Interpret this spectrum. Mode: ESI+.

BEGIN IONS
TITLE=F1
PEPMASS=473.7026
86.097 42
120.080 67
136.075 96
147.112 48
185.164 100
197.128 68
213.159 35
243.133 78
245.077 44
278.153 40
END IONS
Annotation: Small ions: 86.097 C5H12N+. It comes off at 203 s.

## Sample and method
Source: Mus musculus
Acquired on: impact
Sample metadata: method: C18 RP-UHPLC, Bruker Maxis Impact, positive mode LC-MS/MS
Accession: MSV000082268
